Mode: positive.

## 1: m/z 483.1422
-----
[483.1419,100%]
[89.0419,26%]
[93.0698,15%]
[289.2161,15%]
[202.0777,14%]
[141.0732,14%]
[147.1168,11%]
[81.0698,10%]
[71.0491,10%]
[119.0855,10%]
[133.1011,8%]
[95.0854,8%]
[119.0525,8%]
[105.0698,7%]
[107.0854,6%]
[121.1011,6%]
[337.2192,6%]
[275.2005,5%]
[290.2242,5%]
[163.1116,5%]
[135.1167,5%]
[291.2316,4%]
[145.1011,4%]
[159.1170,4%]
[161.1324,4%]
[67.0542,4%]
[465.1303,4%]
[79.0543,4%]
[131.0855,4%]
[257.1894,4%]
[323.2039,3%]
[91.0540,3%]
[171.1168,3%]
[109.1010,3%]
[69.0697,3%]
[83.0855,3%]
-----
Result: Small ions: 171.1168 C13H15+, 163.1116 C11H15O+, 161.1324 C12H17+, 159.1170 C12H15+, 147.1168 C11H15+, 145.1011 C11H13+, 135.1167 C10H15+, 133.1011 C10H13+, 131.0855 C10H11+, 121.1011 C9H13+, 119.0855 C9H11+, 109.1010 C8H13+, 107.0854 C8H11+, 105.0698 C8H9+, 95.0854 C7H11+, 93.0698 C7H9+, 91.0540 C7H7+, 83.0855 C6H11+, 81.0698 C6H9+, 79.0543 C6H7+, 71.0491 C4H7O+, 69.0697 C5H9+, 67.0542 C5H7+. Eluted at 8.1 min.

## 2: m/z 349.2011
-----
[349.1999,100%] (C20H29O5+ precursor)
[202.0777,44%]
[331.1898,19%] (C20H27O4+)
[317.1377,15%]
[257.1534,13%] (C17H21O2+)
[289.1422,12%]
[219.1017,11%] (C13H15O3+)
[285.1846,10%] (C19H25O2+)
[271.1328,10%] (C17H19O3+)
[229.1225,9%] (C15H17O2+)
[271.1686,9%] (C18H23O2+)
[331.1530,9%]
[313.1797,8%] (C20H25O3+)
[221.1172,8%] (C13H17O3+)
[243.1378,8%] (C16H19O2+)
[317.1738,8%] (C19H25O4+)
[193.0859,8%] (C11H13O3+)
[203.1060,8%] (C13H15O2+)
[275.1634,7%] (C17H23O3+)
[303.1947,7%] (C19H27O3+)
[257.1174,7%]
[247.0966,7%] (C14H15O4+)
[265.1071,6%] (C14H17O5+)
[289.1801,6%] (C18H25O3+)
[187.1119,6%] (C13H15O+)
[215.1071,6%] (C14H15O2+)
[275.1284,6%] (C16H19O4+)
[203.0836,5%]
[201.1277,5%] (C14H17O+)
[197.1326,5%] (C15H17+)
[215.1432,5%] (C15H19O+)
[175.1119,5%] (C12H15O+)
[299.1281,5%]
[303.1592,5%] (C18H23O4+)
[261.1485,4%] (C16H21O3+)
[299.1638,4%] (C19H23O3+)
-----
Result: C20H29O5+; most likely C20H28O5 as [M+H]+. No structure assigned. Confidence 0.94. Eluted at 8.2 min.

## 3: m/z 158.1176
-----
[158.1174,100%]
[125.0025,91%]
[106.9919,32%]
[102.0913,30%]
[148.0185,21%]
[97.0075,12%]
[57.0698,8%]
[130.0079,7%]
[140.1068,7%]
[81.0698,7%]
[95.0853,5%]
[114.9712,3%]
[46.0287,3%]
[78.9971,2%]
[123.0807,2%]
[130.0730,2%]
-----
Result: Ion formula probably C8H16NO2+. The call may need more than this one scan. Eluted at 8.2 min.

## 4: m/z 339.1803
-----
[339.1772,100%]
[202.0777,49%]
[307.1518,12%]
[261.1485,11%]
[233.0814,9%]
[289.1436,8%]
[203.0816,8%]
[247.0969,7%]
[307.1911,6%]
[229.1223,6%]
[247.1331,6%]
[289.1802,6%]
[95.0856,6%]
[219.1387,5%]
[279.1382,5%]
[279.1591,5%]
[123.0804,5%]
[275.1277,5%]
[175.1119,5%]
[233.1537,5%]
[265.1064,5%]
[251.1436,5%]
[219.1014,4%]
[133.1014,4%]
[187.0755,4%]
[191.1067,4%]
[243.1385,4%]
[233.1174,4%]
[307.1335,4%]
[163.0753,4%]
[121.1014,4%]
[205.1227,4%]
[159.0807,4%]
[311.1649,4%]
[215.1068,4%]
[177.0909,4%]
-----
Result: Formula candidates: C18H27O6+ 0.64. Top candidate: [M+H]+ of C18H26O6. Under C18H27O6+: fragment formulas: 289.1436 C17H21O4+, 279.1591 C16H23O4+, 275.1277 C16H19O4+, 265.1064 C14H17O5+, 261.1485 C16H21O3+, 247.1331 C15H19O3+, 243.1385 C16H19O2+, 233.1537 C15H21O2+, 233.1174 C14H17O3+, 229.1223 C15H17O2+, 219.1387 C14H19O2+, 219.1014 C13H15O3+, 205.1227 C13H17O2+, 191.1067 C12H15O2+, 177.0909 C11H13O2+, 175.1119 C12H15O+, 163.0753 C10H11O2+, 159.0807 C11H11O+, 133.1014 C10H13+, 123.0804 C8H11O+, 121.1014 C9H13+, 95.0856 C7H11+. Precursor loses C2H4O2 to 279.1591. Eluted at 8.2 min.

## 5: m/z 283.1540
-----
[202.0777,100%]
[129.0546,68%] (C6H9O3+)
[201.0910,68%] (C13H13O2+)
[219.1016,62%] (C13H15O3+)
[101.0597,54%] (C5H9O2+)
[251.1283,52%] (C14H19O4+)
[193.1950,48%]
[173.0963,37%] (C12H13O+)
[191.0702,34%]
[191.1064,34%] (C12H15O2+)
[253.2274,31%]
[109.1010,28%] (C8H13+)
[95.0856,27%] (C7H11+)
[205.1221,27%] (C13H17O2+)
[139.0756,26%] (C8H11O2+)
[283.1523,26%] (C15H23O5+ precursor)
[223.1119,23%]
[255.1379,21%]
[233.1177,20%] (C14H17O3+)
[81.0699,18%] (C6H9+)
[123.0805,17%] (C8H11O+)
[223.1482,17%]
[203.0830,16%]
[123.1167,16%] (C9H15+)
[223.1333,15%] (C13H19O3+)
[265.1797,14%]
[137.1328,14%] (C10H17+)
[159.0808,14%]
[237.1275,14%]
[145.1011,13%] (C11H13+)
[251.1643,13%]
[177.0913,13%] (C11H13O2+)
[237.1642,12%]
[131.0857,12%] (C10H11+)
[247.1694,12%]
[251.0917,12%]
-----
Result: Ion formula C15H23O5+; adduct and structure open. Confidence 1.00. Eluted at 8.2 min.

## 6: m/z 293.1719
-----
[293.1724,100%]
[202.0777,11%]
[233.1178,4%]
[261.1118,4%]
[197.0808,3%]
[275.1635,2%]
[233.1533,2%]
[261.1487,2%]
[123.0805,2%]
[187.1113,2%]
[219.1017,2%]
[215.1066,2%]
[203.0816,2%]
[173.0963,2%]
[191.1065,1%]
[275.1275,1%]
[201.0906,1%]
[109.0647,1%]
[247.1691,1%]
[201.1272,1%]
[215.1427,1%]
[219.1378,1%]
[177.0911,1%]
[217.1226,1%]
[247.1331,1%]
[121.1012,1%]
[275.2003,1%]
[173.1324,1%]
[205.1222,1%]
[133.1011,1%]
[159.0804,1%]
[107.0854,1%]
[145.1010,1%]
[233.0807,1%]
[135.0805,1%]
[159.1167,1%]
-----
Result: Small ions: 123.0805 C8H11O+, 121.1012 C9H13+, 109.0647 C7H9O+, 107.0854 C8H11+. Eluted at 8.2 min.

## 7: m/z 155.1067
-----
[95.0855,100%] (C7H11+)
[113.9636,74%]
[109.1012,60%] (C8H13+)
[131.9742,59%]
[155.1066,55%] (C9H15O2+ precursor)
[137.0961,26%] (C9H13O+)
[85.0284,20%] (C4H5O2+)
[67.0542,20%] (C5H7+)
[71.0855,19%] (C5H11+)
[119.0855,16%] (C9H11+)
[99.0805,15%] (C6H11O+)
[113.0597,15%] (C6H9O2+)
[72.9371,14%]
[55.0542,14%] (C4H7+)
[109.0648,13%] (C7H9O+)
[93.0698,13%] (C7H9+)
[81.0699,12%] (C6H9+)
[71.0492,12%] (C4H7O+)
[95.0491,12%] (C6H7O+)
[123.0805,11%] (C8H11O+)
[127.1119,10%] (C8H15O+)
[90.9477,8%]
[127.0755,8%] (C7H11O2+)
[97.0647,7%] (C6H9O+)
[43.0179,7%] (C2H3O+)
[69.0699,7%] (C5H9+)
[85.0648,7%] (C5H9O+)
[99.0441,6%] (C5H7O2+)
[113.0962,5%] (C7H13O+)
[69.0335,5%] (C4H5O+)
[91.0543,5%] (C7H7+)
[57.0335,5%] (C3H5O+)
[111.0807,4%] (C7H11O+)
[101.0598,4%] (C5H9O2+)
[137.0601,4%]
[57.0699,3%]
-----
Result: C9H15O2+; most likely C9H14O2 as [M+H]+. No structure assigned. Confidence 0.83. Eluted at 8.2 min.
Chance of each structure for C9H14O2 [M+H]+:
0.06 4-Oxo-2-nonenal, CCCCCC(=O)C=CC=O
0.06 5-pentyl-3H-furan-2-one, CCCCCC1=CCC(=O)O1
0.03 2-propan-2-ylcyclohexane-1,4-dione, CC(C)C1CC(=O)CCC1=O
0.85 other

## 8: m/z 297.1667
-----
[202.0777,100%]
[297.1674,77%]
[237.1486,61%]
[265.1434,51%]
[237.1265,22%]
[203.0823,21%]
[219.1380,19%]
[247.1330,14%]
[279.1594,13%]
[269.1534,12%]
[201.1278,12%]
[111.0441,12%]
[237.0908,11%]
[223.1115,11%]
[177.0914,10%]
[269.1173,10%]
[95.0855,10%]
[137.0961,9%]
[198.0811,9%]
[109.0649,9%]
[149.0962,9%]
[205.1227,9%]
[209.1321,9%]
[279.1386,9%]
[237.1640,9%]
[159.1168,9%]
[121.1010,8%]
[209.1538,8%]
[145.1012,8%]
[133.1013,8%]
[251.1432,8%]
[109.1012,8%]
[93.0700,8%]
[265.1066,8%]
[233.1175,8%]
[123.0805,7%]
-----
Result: Reads as calcium adduct ion (CaC14H29N2S+). Confidence 0.52. Eluted at 8.3 min.

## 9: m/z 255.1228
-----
[202.0777,100%]
[195.1015,88%] (C11H15O3+)
[223.1329,36%]
[115.0389,33%] (C5H7O3+)
[195.1379,30%]
[223.0960,28%] (C12H15O4+)
[167.1069,21%] (C10H15O2+)
[177.1272,20%] (C12H17O+)
[205.1222,20%]
[255.1214,17%] (C13H19O5+ precursor)
[203.0836,17%]
[227.1064,16%]
[209.1321,16%]
[195.1168,15%]
[121.1012,15%] (C9H13+)
[237.1481,15%]
[93.0696,13%] (C7H9+)
[107.0854,13%] (C8H11+)
[177.0909,13%] (C11H13O2+)
[135.0802,12%] (C9H11O+)
[83.0490,12%] (C5H7O+)
[69.0698,12%] (C5H9+)
[227.1424,12%]
[159.1166,12%] (C12H15+)
[81.0697,12%] (C6H9+)
[149.0959,11%] (C10H13O+)
[149.1322,11%] (C11H17+)
[123.0804,11%] (C8H11O+)
[213.1268,11%]
[111.0438,11%] (C6H7O2+)
[185.0959,10%]
[95.0853,10%] (C7H11+)
[227.1275,10%] (C12H19O4+)
[163.0750,10%] (C10H11O2+)
[237.1266,9%]
[83.0854,9%] (C6H11+)
-----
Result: C13H19O5+; most likely C13H18O5 as [M+H]+. No structure assigned. Confidence 0.79. Eluted at 8.3 min.

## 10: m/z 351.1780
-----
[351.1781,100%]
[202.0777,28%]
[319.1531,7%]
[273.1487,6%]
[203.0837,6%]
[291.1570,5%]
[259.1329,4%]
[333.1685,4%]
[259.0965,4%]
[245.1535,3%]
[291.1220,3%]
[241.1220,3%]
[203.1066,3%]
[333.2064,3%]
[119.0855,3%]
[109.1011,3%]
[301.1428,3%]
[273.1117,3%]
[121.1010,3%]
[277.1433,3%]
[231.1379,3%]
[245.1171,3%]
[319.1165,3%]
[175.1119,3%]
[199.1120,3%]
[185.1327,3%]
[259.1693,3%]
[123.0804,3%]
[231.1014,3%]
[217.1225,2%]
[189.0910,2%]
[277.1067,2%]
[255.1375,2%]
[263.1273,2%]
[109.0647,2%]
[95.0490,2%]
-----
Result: Ion formula probably C17H28NaO6+. Another ion of the same compound would help confirm this. Eluted at 8.3 min.

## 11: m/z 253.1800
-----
[202.0777,100%]
[253.1796,37%] (C15H25O3+ precursor)
[193.1221,28%] (C12H17O2+)
[221.1174,27%]
[235.1694,26%] (C15H23O2+)
[175.1117,25%] (C12H15O+)
[235.1330,22%]
[179.1068,18%] (C11H15O2+)
[203.0818,17%]
[193.0862,17%]
[123.0805,17%] (C8H11O+)
[133.1011,17%] (C10H13+)
[107.0856,15%] (C8H11+)
[175.1479,14%] (C13H19+)
[177.1273,14%] (C12H17O+)
[137.0961,14%] (C9H13O+)
[217.1588,13%] (C15H21O+)
[217.1226,13%]
[119.0855,11%] (C9H11+)
[109.1012,11%] (C8H13+)
[147.1169,10%] (C11H15+)
[195.1015,10%] (C11H15O3+)
[95.0856,10%] (C7H11+)
[121.1012,10%] (C9H13+)
[203.1070,9%]
[207.1381,9%] (C13H19O2+)
[229.8932,9%]
[135.0806,9%] (C9H11O+)
[125.0961,9%] (C8H13O+)
[211.1120,9%]
[193.1009,9%]
[161.1326,9%] (C12H17+)
[193.1591,9%] (C13H21O+)
[151.1121,9%] (C10H15O+)
[69.0699,9%] (C5H9+)
[225.0905,8%]
-----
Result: C15H25O3+; most likely C15H24O3 as [M+H]+. No structure assigned. Confidence 0.90. Eluted at 8.3 min.

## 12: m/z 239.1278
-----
[239.1278,100%] (C13H19O4+ precursor)
[207.1379,35%]
[202.0777,26%]
[179.1067,15%] (C11H15O2+)
[179.1430,11%]
[207.1015,11%] (C12H15O3+)
[163.1118,10%] (C11H15O+)
[57.0699,9%] (C4H9+)
[221.1536,9%]
[137.0962,8%] (C9H13O+)
[85.0648,8%] (C5H9O+)
[123.0804,8%] (C8H11O+)
[161.1323,7%] (C12H17+)
[109.1010,7%] (C8H13+)
[193.1223,7%] (C12H17O2+)
[203.0832,6%]
[119.0855,5%] (C9H11+)
[133.1012,5%] (C10H13+)
[109.0647,5%] (C7H9O+)
[95.0856,5%] (C7H11+)
[121.1013,5%] (C9H13+)
[165.0911,5%] (C10H13O2+)
[161.0958,4%] (C11H13O+)
[147.1167,4%] (C11H15+)
[189.1274,4%]
[81.0699,4%] (C6H9+)
[151.0749,4%] (C9H11O2+)
[221.1172,4%] (C13H17O3+)
[211.1119,3%]
[105.0698,3%] (C8H9+)
[165.1274,3%] (C11H17O+)
[151.1118,3%] (C10H15O+)
[113.0597,3%] (C6H9O2+)
[163.0756,3%] (C10H11O2+)
[135.1169,3%] (C10H15+)
[179.0703,3%] (C10H11O3+)
-----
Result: C13H19O4+; most likely C13H18O4 as [M+H]+. No structure assigned. Confidence 0.85. Eluted at 8.3 min.

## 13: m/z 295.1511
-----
[295.1515,100%] (C14H24NaO5+ precursor)
[202.0777,27%]
[277.2159,19%]
[235.1332,8%] (C14H19O3+)
[263.1273,6%]
[203.0842,6%]
[217.1227,5%] (C14H17O2+)
[99.0803,5%] (C6H11O+)
[95.0856,5%] (C7H11+)
[151.1116,4%] (C10H15O+)
[121.1010,4%] (C9H13+)
[81.0699,4%] (C6H9+)
[71.0855,4%] (C5H11+)
[107.0857,4%] (C8H11+)
[93.0697,4%] (C7H9+)
[109.1011,4%] (C8H13+)
[245.1171,4%]
[175.1118,4%] (C12H15O+)
[133.1012,4%] (C10H13+)
[207.1378,3%] (C13H19O2+)
[135.1169,3%] (C10H15+)
[137.0963,3%] (C9H13O+)
[123.0803,3%] (C8H11O+)
[147.1167,3%] (C11H15+)
[203.1065,3%] (C13H15O2+)
[263.1639,3%]
[235.1121,3%]
[253.1215,3%]
[221.1534,3%] (C14H21O2+)
[277.1794,3%]
[189.1272,3%] (C13H17O+)
[83.0855,3%] (C6H11+)
[97.0647,3%] (C6H9O+)
[119.0855,3%] (C9H11+)
[161.0961,3%] (C11H13O+)
[221.1164,3%] (C13H17O3+)
-----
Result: Ion formula probably C14H24NaO5+. Another ion of the same compound would help confirm this. Confidence 0.65. Eluted at 8.3 min.

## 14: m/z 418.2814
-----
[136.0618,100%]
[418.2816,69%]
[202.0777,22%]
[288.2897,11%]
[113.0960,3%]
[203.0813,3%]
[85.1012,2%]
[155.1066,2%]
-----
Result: Formula candidates: C22H36N5O3+ 0.28. Small ions: 136.0618 C5H6N5+. Commonly read as 136.0618 (protonated adenine), though other structures fit. Eluted at 8.3 min.

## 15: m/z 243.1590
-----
[183.1380,100%] (C11H19O2+)
[202.0777,85%]
[229.1436,41%] (C12H21O4+)
[211.1330,39%] (C12H19O3+)
[147.1168,39%] (C11H15+)
[151.1117,33%] (C10H15O+)
[165.1274,30%] (C11H17O+)
[225.1485,21%] (C13H21O3+)
[193.1223,21%] (C12H17O2+)
[183.1171,19%]
[107.0855,19%] (C8H11+)
[149.0962,18%] (C10H13O+)
[203.0830,13%]
[201.1275,13%]
[215.1068,12%]
[123.0804,12%] (C8H11O+)
[105.0698,11%] (C8H9+)
[169.1010,11%]
[215.1434,11%]
[197.1328,10%]
[225.1272,10%]
[81.0698,10%] (C6H9+)
[123.1169,10%] (C9H15+)
[95.0854,9%] (C7H11+)
[201.0910,9%]
[121.1011,9%] (C9H13+)
[183.0805,7%]
[157.1008,7%] (C12H13+)
[175.1115,7%] (C12H15O+)
[183.1014,7%] (C10H15O3+)
[225.1636,7%]
[187.1116,7%]
[109.0646,6%] (C7H9O+)
[207.1380,6%] (C13H19O2+)
[151.0751,6%]
[137.0961,6%] (C9H13O+)
-----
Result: C13H23O4+; most likely C13H22O4 as [M+H]+. No structure assigned. Confidence 0.81. Eluted at 8.3 min.

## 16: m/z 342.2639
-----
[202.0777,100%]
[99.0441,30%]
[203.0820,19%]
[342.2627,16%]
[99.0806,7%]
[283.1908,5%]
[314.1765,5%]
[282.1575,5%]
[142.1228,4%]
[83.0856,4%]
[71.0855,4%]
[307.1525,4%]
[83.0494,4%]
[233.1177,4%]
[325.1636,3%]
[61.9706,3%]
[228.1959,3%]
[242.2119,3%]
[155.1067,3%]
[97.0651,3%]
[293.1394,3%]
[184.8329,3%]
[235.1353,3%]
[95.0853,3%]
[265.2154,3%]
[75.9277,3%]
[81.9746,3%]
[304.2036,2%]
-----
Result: Ion formula probably C19H36NO4+. Another ion of the same compound would help confirm this. Some main peaks are unassigned, so the spectrum may be mixed. Eluted at 8.3 min.

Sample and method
Listed for the study as a whole: Synechococcus, environmental samples
Instrument: Orbitrap Exploris 480
Study design: An interlaboratory ring trial of LC-MS/MS on dissolved organic matter (DOM) from seawater mixed with a Synechococcus algal extract at defined proportions. The design compares sample mixes of marine DOM and algal extract, with blanks and QC mixes, to test reproducibility across laboratories.
Preparation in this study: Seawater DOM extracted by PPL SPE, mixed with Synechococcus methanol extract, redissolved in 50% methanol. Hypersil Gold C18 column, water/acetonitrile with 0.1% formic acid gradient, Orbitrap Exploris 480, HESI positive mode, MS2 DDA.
Material: DOM extract with medium algal extract (15 ug)
Method: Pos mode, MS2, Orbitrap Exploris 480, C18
Study: DOM Interlab Ring Trial LCMS - Lab 26
